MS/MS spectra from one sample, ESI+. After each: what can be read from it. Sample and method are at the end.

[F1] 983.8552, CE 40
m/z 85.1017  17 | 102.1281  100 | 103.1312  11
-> Small ions: 102.1281 C6H16N+, 85.1017 C6H13+. No confident formula. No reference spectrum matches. The spectrum may be mixed. Eluted at 954 s.

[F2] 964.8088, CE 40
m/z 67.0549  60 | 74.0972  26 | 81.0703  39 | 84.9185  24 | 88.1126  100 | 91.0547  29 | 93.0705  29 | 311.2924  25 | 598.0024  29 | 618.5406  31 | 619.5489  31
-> Small ions: 93.0705 C7H9+, 91.0547 C7H7+, 88.1126 C5H14N+, 81.0703 C6H9+, 74.0972 C4H12N+, 67.0549 C5H7+. No confident formula. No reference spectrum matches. The spectrum may be mixed. Eluted at 948 s.

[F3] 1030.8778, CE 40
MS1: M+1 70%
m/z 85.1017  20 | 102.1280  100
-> Tentative composition C67H116NO6+. This spectrum alone may not be enough to confirm it. Eluted at 939 s.
Peak formulas, by exact mass: 85.1017 C6H13+

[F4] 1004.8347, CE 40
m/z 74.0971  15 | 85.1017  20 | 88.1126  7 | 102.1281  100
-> Small ions: 102.1281 C6H16N+, 88.1126 C5H14N+, 85.1017 C6H13+, 74.0971 C4H12N+. No confident formula. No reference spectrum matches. The spectrum may be mixed. Eluted at 940 s.

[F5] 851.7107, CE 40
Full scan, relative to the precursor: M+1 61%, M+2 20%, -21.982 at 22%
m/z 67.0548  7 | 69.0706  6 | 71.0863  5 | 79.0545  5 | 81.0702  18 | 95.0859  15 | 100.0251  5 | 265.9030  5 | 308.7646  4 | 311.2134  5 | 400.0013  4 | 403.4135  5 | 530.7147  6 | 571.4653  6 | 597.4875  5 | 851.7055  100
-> Small ions: 95.0859 C7H11+, 81.0702 C6H9+, 79.0545 C6H7+, 71.0863 C5H11+, 69.0706 C5H9+, 67.0548 C5H7+. No confident formula. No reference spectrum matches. Eluted at 950 s.

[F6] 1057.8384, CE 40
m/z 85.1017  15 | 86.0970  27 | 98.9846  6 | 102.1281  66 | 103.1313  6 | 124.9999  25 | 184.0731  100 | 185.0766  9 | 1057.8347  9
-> Probably PC 56:7, C64H114NO8P, as [M+H]+. The selected precursor is its M+1 isotope peak. The spectrum may be mixed. Eluted at 942 s.

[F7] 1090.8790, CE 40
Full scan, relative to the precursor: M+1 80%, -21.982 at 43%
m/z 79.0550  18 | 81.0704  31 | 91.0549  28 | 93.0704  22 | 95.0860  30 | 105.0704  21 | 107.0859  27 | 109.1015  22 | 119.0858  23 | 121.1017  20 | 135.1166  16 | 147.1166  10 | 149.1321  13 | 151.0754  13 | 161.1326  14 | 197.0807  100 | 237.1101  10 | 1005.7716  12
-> Small ions: 161.1326 C12H17+, 149.1321 C11H17+, 147.1166 C11H15+, 135.1166 C10H15+, 121.1017 C9H13+, 119.0858 C9H11+, 109.1015 C8H13+, 107.0859 C8H11+, 105.0704 C8H9+, 95.0860 C7H11+, 93.0704 C7H9+, 91.0549 C7H7+, 81.0704 C6H9+, 79.0550 C6H7+. No confident formula. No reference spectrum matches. Eluted at 959 s.

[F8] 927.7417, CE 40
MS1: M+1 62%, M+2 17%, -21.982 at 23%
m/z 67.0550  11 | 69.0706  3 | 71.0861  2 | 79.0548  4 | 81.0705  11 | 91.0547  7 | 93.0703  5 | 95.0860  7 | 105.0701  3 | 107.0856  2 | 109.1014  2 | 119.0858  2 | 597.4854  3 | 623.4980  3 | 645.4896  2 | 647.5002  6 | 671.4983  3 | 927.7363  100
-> Small ions: 119.0858 C9H11+, 109.1014 C8H13+, 107.0856 C8H11+, 105.0701 C8H9+, 95.0860 C7H11+, 93.0703 C7H9+, 91.0547 C7H7+, 81.0705 C6H9+, 79.0548 C6H7+, 71.0861 C5H11+, 69.0706 C5H9+, 67.0550 C5H7+. No confident formula. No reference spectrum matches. Eluted at 945 s.

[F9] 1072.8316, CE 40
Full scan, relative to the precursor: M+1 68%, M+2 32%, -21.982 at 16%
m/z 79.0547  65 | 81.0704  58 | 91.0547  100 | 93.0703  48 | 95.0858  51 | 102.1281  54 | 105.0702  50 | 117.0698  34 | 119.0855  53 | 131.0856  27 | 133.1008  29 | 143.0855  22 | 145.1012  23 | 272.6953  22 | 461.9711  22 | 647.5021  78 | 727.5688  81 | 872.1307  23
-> Small ions: 145.1012 C11H13+, 143.0855 C11H11+, 133.1008 C10H13+, 131.0856 C10H11+, 119.0855 C9H11+, 117.0698 C9H9+, 105.0702 C8H9+, 102.1281 C6H16N+, 95.0858 C7H11+, 93.0703 C7H9+, 91.0547 C7H7+, 81.0704 C6H9+, 79.0547 C6H7+. No confident formula. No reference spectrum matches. Eluted at 934 s.

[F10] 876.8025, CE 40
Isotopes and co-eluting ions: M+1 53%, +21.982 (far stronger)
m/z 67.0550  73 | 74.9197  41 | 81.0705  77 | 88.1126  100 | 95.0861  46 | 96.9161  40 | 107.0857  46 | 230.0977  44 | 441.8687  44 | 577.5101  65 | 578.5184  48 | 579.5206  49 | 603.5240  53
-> Tentative composition C55H106NO6+. Eluted at 960 s.
Peak formulas, by exact mass: 603.5240 C38H69NO4+•; 578.5184 C36H68NO4+; 577.5101 C36H67NO4+•; 107.0857 C8H11+; 95.0861 C7H11+; 88.1126 C5H14N+; 81.0705 C6H9+; 67.0550 C5H7+

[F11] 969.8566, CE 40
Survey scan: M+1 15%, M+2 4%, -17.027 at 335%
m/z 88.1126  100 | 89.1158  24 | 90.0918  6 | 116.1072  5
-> Tentative composition C61H113N2O6+. This ion alone may not settle the call. Eluted at 936 s.
Peak formulas, by exact mass: 116.1072 C6H14NO+; 90.0918 C4H12NO+; 88.1126 C5H14N+

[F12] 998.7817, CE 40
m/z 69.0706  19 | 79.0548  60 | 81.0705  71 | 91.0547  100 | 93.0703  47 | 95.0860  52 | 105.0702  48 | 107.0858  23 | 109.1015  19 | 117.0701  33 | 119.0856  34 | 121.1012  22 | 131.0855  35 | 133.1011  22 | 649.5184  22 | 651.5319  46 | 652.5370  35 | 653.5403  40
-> Small ions: 133.1011 C10H13+, 131.0855 C10H11+, 121.1012 C9H13+, 119.0856 C9H11+, 117.0701 C9H9+, 109.1015 C8H13+, 107.0858 C8H11+, 105.0702 C8H9+, 95.0860 C7H11+, 93.0703 C7H9+, 91.0547 C7H7+, 81.0705 C6H9+, 79.0548 C6H7+, 69.0706 C5H9+. No confident formula. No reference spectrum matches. The spectrum may be mixed. Eluted at 934 s.

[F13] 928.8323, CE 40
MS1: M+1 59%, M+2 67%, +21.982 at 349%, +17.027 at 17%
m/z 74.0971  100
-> Tentative composition C59H110NO6+. A better scan would help confirm this. Eluted at 950 s.

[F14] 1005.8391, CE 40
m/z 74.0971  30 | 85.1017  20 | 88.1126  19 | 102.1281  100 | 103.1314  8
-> Small ions: 102.1281 C6H16N+, 88.1126 C5H14N+, 85.1017 C6H13+, 74.0971 C4H12N+. No confident formula. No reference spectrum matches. The spectrum may be mixed. Eluted at 941 s.

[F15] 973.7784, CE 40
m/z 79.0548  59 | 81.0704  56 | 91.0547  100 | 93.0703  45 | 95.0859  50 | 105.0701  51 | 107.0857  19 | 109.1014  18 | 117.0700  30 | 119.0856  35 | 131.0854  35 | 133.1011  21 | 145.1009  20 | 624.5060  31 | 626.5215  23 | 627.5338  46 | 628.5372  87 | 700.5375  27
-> Small ions: 145.1009 C11H13+, 133.1011 C10H13+, 131.0854 C10H11+, 119.0856 C9H11+, 117.0700 C9H9+, 109.1014 C8H13+, 107.0857 C8H11+, 105.0701 C8H9+, 95.0859 C7H11+, 93.0703 C7H9+, 91.0547 C7H7+, 81.0704 C6H9+, 79.0548 C6H7+. No confident formula. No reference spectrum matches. The spectrum may be mixed. Eluted at 946 s.

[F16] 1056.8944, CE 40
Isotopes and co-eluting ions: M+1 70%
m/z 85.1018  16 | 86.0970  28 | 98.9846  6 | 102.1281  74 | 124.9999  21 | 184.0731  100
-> Small ions: 102.1281 C6H16N+, 86.0970 C5H12N+, 85.1018 C6H13+. No confident formula. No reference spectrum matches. Eluted at 941 s.

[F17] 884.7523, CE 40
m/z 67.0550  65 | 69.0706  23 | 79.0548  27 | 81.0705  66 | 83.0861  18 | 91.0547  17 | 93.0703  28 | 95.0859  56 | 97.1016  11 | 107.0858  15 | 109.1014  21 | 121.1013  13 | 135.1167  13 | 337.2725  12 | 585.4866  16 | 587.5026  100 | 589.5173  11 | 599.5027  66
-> Small ions: 135.1167 C10H15+, 121.1013 C9H13+, 109.1014 C8H13+, 107.0858 C8H11+, 97.1016 C7H13+, 95.0859 C7H11+, 93.0703 C7H9+, 91.0547 C7H7+, 83.0861 C6H11+, 81.0705 C6H9+, 79.0548 C6H7+, 69.0706 C5H9+, 67.0550 C5H7+. No confident formula. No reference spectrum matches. The spectrum may be mixed. Eluted at 944 s.

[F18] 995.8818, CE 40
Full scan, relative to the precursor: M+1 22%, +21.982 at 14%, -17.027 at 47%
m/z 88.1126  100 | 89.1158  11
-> Tentative composition C64H116NO6+. The selected precursor is its M+1 isotope peak. Eluted at 954 s.

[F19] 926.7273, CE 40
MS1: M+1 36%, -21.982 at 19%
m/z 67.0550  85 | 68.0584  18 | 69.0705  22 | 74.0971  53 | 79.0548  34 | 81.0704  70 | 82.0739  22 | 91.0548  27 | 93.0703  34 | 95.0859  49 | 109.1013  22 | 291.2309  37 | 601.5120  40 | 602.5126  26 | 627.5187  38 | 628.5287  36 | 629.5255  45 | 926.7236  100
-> Tentative composition C59H98NaO6+. Eluted at 940 s.

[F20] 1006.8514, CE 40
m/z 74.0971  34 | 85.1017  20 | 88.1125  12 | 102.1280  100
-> Small ions: 102.1280 C6H16N+, 88.1125 C5H14N+, 85.1017 C6H13+, 74.0971 C4H12N+. No confident formula. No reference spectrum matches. The spectrum may be mixed. Eluted at 956 s.

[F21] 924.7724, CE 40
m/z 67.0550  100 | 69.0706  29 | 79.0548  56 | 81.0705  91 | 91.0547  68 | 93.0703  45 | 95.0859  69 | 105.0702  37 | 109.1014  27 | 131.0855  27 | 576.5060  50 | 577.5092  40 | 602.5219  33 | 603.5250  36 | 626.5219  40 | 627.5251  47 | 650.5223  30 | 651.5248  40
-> Small ions: 131.0855 C10H11+, 109.1014 C8H13+, 105.0702 C8H9+, 95.0859 C7H11+, 93.0703 C7H9+, 91.0547 C7H7+, 81.0705 C6H9+, 79.0548 C6H7+, 69.0706 C5H9+, 67.0550 C5H7+. No confident formula. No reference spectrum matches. The spectrum may be mixed. Eluted at 945 s.

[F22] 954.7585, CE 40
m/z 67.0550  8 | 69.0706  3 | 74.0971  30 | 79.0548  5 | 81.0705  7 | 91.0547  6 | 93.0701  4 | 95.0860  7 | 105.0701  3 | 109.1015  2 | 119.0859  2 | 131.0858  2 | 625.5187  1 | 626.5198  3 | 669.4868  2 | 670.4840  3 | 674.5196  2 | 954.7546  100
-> The ion is C61H102NaO6+. Likely class: Glycerolipids. The selected precursor is its M+1 isotope peak. The spectrum may be mixed. Eluted at 956 s.

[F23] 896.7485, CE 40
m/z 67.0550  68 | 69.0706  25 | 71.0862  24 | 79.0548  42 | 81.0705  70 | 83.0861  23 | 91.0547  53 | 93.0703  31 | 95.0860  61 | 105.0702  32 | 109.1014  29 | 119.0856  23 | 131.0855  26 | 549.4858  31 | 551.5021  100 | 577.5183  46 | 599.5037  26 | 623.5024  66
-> Small ions: 131.0855 C10H11+, 119.0856 C9H11+, 109.1014 C8H13+, 105.0702 C8H9+, 95.0860 C7H11+, 93.0703 C7H9+, 91.0547 C7H7+, 83.0861 C6H11+, 81.0705 C6H9+, 79.0548 C6H7+, 71.0862 C5H11+, 69.0706 C5H9+, 67.0550 C5H7+. No confident formula. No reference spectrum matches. The spectrum may be mixed. Eluted at 950 s.

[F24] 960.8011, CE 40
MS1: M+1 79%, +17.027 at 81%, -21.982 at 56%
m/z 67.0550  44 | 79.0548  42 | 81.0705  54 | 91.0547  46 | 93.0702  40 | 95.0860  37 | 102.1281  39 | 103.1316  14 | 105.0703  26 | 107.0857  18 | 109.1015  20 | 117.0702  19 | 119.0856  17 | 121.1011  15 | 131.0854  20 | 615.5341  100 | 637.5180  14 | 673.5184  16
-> Tentative composition C62H106NO6+. Eluted at 950 s.
Peak formulas, by exact mass: 673.5184 C45H69O4+; 637.5180 C42H69O4+; 615.5341 C40H71O4+; 131.0854 C10H11+; 121.1011 C9H13+; 119.0856 C9H11+; 117.0702 C9H9+; 109.1015 C8H13+; 107.0857 C8H11+; 105.0703 C8H9+; 95.0860 C7H11+; 93.0702 C7H9+; 91.0547 C7H7+; 81.0705 C6H9+; 79.0548 C6H7+; 67.0550 C5H7+

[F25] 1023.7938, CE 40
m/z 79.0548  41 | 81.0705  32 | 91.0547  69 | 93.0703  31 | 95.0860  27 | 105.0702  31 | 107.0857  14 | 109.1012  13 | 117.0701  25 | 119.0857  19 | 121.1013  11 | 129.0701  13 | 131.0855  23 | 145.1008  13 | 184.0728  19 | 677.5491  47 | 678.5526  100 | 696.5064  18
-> Small ions: 145.1008 C11H13+, 131.0855 C10H11+, 129.0701 C10H9+, 121.1013 C9H13+, 119.0857 C9H11+, 117.0701 C9H9+, 109.1012 C8H13+, 107.0857 C8H11+, 105.0702 C8H9+, 95.0860 C7H11+, 93.0703 C7H9+, 91.0547 C7H7+, 81.0705 C6H9+, 79.0548 C6H7+. No confident formula. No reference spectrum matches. The spectrum may be mixed. Eluted at 944 s.

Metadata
Sample origin: Mus musculus
Mass spectrometer: Thermo Q Exactive Plus Orbitrap
Study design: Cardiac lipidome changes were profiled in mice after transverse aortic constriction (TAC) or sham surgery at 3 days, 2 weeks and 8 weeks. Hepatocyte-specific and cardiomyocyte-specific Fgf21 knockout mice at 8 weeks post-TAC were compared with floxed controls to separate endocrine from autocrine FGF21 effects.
Sample metadata: method: positive ion mode, reversed phase C18; genotype: Fgf21 floxed control (wild type); treatment: sham surgery (control); time: 3 days post-surgery; material: heart
Data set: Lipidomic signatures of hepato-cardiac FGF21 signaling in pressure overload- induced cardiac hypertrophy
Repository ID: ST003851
